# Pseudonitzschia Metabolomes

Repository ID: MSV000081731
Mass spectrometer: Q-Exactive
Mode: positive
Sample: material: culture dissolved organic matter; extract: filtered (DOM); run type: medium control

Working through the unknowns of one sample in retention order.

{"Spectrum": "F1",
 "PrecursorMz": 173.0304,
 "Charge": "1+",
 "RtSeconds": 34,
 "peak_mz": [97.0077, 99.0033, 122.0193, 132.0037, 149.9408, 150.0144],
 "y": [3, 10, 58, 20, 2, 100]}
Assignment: Likely inorganic or metal-containing ion. This scan alone may not settle the call.

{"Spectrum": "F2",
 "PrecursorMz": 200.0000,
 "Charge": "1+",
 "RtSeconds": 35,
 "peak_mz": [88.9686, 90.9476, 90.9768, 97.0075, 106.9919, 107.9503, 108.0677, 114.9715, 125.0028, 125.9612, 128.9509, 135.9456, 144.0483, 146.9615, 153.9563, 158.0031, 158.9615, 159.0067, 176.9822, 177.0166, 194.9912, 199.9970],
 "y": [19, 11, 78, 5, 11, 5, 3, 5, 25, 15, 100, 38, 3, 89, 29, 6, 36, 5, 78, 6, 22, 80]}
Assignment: Likely inorganic or metal-containing ion.

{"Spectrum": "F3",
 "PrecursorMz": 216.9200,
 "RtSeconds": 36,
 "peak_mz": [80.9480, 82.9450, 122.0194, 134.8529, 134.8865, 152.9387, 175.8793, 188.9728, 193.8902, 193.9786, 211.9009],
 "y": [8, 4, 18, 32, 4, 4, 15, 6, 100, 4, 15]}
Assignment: Likely inorganic or metal-containing ion.

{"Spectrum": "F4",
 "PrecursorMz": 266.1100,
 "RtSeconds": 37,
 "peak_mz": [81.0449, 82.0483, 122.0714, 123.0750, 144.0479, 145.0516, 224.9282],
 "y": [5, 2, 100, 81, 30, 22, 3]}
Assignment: By mass alone: 122.0714 C6H8N3+, 81.0449 C4H5N2+.

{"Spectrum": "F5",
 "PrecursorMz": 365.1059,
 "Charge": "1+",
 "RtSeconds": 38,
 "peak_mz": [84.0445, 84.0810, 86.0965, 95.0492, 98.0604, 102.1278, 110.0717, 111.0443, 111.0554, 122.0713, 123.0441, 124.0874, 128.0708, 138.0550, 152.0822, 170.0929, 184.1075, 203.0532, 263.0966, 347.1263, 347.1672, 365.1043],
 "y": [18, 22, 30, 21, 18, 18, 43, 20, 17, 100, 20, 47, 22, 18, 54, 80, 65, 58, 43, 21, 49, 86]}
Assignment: Neutral losses: C6H10O5 to 203.0532. By mass alone: 170.0929 C7H12N3O2+, 152.0822 C7H10N3O+, 138.0550 C7H8NO2+, 128.0708 C6H10NO2+, 124.0874 C6H10N3+, 123.0441 C7H7O2+, 122.0713 C6H8N3+, 111.0554 C5H7N2O+, 111.0443 C6H7O2+, 110.0717 C5H8N3+, 102.1278 C6H16N+, 98.0604 C5H8NO+, 95.0492 C6H7O+, 86.0965 C5H12N+, 84.0810 C5H10N+, 84.0445 C4H6NO+.

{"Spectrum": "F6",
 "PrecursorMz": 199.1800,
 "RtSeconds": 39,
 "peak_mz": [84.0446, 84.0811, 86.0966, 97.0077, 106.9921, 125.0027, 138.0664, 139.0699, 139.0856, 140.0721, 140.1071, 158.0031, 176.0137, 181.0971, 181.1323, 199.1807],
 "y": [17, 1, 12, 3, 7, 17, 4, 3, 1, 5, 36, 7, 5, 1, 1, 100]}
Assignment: Ion formula probably C11H23N2O+. The call may need more than this one scan.
Peak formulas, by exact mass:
199.1807 C11H23N2O+ precursor
140.1071 C8H14NO+ (loss of C3H9N)
86.0966 C5H12N+
84.0446 C4H6NO+

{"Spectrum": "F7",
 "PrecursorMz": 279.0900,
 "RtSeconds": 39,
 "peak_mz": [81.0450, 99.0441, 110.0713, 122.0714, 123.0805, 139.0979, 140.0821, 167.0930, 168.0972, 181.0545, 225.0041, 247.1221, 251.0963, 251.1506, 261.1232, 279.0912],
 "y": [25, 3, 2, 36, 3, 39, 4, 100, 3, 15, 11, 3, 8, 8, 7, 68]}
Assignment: By mass alone: 167.0930 C7H11N4O+, 139.0979 C6H11N4+, 122.0714 C6H8N3+, 81.0450 C4H5N2+.

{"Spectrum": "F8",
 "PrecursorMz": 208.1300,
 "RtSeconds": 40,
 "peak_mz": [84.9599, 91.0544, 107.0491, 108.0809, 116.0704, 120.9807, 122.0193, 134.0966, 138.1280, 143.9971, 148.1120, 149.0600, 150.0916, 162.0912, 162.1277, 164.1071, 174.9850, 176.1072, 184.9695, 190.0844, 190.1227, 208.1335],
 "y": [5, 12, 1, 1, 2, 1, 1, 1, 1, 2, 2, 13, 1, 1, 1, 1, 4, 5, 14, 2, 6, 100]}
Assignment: By mass alone: 164.1071 C10H14NO+, 162.0912 C10H12NO+, 138.1280 C9H16N+, 116.0704 C5H10NO2+.

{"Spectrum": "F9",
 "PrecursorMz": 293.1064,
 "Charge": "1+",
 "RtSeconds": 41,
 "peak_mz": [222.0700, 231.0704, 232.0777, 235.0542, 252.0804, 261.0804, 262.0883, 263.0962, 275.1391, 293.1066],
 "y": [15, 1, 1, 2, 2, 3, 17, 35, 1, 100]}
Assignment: Ranked ion formulas (unconfirmed): C13H17N4O2S+ (score 0.65, explains 92%). If right, neutral C13H16N4O2S, [M+H]+. Assuming C13H17N4O2S+: peaks explained: 263.0962 C12H15N4OS+, 261.0804 C12H13N4OS+, 252.0804 C11H14N3O2S+, 235.0542 C11H11N2O2S+, 222.0700 C10H12N3OS+. Neutral losses: CH2O to 263.0962.

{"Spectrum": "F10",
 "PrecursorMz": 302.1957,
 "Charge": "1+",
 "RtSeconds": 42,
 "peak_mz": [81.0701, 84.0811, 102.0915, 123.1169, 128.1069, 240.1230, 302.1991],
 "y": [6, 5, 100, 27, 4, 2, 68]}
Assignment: Ranked ion formulas (unconfirmed): C15H28NO5+ (score 0.53, explains 96%). If right, neutral C15H27NO5, [M+H]+. Assuming C15H28NO5+: fragments: 123.1169 C9H15+, 102.0915 C5H12NO+, 84.0811 C5H10N+, 81.0701 C6H9+.

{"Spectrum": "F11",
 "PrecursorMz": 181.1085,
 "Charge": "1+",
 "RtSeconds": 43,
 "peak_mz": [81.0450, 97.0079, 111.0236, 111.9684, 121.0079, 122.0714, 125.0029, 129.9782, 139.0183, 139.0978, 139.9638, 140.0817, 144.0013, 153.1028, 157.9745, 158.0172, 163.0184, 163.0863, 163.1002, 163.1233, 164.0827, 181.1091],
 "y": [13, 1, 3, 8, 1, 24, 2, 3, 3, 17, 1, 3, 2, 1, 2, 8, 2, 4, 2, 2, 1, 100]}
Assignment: C8H13N4O+; most likely C8H12N4O as [M+H]+. No structure assigned. This scan alone may not settle the call.
Candidates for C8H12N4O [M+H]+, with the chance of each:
N-[(4-amino-2-methylpyrimidin-5-yl)methyl]acetamide, CC(=O)NCc1cnc(C)nc1N: 0.28
something else: 0.72
Peak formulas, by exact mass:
181.1091 C8H13N4O+ precursor
164.0827 C8H10N3O+ (loss of NH3)
140.0817 C6H10N3O+ (loss of C2H3N)
139.0978 C6H11N4+ (loss of C2H2O)
122.0714 C6H8N3+ (loss of C2H5NO)
81.0450 C4H5N2+

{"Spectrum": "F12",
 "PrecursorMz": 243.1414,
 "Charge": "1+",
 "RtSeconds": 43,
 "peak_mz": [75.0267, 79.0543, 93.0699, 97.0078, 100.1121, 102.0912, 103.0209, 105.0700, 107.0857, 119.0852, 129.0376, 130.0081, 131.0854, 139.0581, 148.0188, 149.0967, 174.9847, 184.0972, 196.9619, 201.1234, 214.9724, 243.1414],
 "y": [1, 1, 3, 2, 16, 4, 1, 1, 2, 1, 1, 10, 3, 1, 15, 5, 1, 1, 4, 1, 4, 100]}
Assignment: By mass alone: 107.0857 C8H11+, 102.0912 C5H12NO+, 93.0699 C7H9+, 79.0543 C6H7+.

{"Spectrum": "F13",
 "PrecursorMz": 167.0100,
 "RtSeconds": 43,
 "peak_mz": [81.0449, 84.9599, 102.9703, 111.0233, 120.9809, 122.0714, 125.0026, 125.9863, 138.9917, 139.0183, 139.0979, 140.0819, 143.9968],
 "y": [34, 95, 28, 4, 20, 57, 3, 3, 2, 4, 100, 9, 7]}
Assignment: Reads as calcium adduct ion (CaC3H8N2O2Na+). This scan alone may not settle the call.

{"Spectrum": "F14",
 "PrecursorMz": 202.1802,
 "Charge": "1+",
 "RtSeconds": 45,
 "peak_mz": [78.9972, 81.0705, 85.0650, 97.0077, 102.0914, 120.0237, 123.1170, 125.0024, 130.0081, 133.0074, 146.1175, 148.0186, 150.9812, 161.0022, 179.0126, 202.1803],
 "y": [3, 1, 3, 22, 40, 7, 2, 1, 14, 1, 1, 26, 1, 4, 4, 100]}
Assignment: Ion formula C11H24NO2+; adduct and structure open.

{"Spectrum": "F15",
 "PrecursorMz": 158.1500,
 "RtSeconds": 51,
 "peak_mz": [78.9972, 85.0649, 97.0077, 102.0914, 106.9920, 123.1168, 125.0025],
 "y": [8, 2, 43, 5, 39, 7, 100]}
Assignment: Unassigned.

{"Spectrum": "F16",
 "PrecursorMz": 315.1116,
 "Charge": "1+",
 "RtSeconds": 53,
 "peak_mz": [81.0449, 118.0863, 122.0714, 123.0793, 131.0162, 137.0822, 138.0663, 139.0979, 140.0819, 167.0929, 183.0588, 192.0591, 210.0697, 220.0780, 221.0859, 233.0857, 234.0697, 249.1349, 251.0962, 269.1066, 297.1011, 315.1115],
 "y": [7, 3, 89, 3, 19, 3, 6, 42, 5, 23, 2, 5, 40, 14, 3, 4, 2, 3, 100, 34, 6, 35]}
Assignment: Ion formula probably C12H19N4O4S+.
Candidates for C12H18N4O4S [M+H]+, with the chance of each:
CC(=C(CCO)S(=O)O)N(C=O)Cc1cnc(C)nc1N: 0.12
something else: 0.88
Peak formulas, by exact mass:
315.1115 C12H19N4O4S+ precursor
297.1011 C12H17N4O3S+ (loss of H2O)
269.1066 C11H17N4O2S+ (loss of CH2O2)
251.0962 C11H15N4OS+ (loss of CH2O2 + H2O)
233.0857 C11H13N4S+ (loss of CH6O4)
220.0780 C10H12N4S+•
210.0697 C9H12N3OS+
192.0591 C9H10N3S+
167.0929 C7H11N4O+
140.0819 C6H10N3O+
139.0979 C6H11N4+
138.0663 C6H8N3O+
131.0162 C5H7O2S+
122.0714 C6H8N3+
81.0449 C4H5N2+

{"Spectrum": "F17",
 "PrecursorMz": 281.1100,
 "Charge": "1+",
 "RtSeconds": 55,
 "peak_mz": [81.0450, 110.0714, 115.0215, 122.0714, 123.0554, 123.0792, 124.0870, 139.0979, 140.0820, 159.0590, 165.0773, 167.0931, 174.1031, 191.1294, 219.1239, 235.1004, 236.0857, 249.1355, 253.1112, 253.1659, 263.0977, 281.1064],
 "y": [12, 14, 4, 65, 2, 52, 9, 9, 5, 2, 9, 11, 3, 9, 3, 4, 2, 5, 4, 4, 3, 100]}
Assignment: Ranked ion formulas (unconfirmed): C8H17N4O7+ (score 0.34, explains 66%). By mass alone: 81.0450 C4H5N2+.

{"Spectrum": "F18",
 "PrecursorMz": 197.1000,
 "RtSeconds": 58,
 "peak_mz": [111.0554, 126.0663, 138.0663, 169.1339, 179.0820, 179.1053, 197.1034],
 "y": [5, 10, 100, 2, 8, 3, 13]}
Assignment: Unknown.

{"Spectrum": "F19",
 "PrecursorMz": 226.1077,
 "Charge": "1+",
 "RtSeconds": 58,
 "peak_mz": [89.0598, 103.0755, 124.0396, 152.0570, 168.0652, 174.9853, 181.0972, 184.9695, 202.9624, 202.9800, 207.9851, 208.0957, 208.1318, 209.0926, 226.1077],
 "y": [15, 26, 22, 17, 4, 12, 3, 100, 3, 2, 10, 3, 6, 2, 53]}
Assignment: Ion formula C11H16NO4+; adduct and structure open. This scan alone may not settle the call.

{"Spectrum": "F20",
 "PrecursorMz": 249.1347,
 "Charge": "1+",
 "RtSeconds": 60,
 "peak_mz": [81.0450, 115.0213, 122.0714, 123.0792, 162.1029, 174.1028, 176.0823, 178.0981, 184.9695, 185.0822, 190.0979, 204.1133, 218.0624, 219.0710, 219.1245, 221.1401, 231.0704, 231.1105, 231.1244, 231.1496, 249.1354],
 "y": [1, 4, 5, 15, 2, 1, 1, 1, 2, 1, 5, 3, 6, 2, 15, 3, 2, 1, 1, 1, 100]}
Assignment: Ion formula probably C12H17N4O2+.
Peak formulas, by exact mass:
249.1354 C12H17N4O2+ precursor
231.1244 C12H15N4O+ (loss of H2O)
219.1245 C11H15N4O+ (loss of CH2O)
204.1133 C11H14N3O+ (loss of CH3NO)
190.0979 C10H12N3O+ (loss of C2H5NO)
185.0822 C10H9N4+ (loss of C2H8O2)
178.0981 C9H12N3O+ (loss of C3H5NO)
176.0823 C9H10N3O+ (loss of C3H7NO)
174.1028 C10H12N3+ (loss of C2H5NO2)
162.1029 C9H12N3+ (loss of C3H5NO2)
123.0792 C6H9N3+•
122.0714 C6H8N3+
81.0450 C4H5N2+

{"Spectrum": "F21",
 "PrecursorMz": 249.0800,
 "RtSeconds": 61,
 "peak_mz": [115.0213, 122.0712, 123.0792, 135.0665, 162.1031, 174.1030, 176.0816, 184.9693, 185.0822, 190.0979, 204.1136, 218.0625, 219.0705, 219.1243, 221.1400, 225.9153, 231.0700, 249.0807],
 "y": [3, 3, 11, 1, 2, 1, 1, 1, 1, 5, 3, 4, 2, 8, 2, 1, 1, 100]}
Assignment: Neutral losses: H2O to 231.0700, CH2O to 219.0705. By mass alone: 174.1030 C10H12N3+, 162.1031 C9H12N3+, 135.0665 C6H7N4+, 122.0712 C6H8N3+.

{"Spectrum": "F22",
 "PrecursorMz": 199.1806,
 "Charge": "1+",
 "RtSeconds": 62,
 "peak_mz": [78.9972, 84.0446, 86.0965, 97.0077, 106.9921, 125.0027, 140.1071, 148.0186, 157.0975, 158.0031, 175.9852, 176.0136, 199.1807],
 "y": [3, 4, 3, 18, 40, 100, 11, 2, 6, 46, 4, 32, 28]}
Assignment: Neutral losses: C3H9N to 140.1071. By mass alone: 140.1071 C8H14NO+.
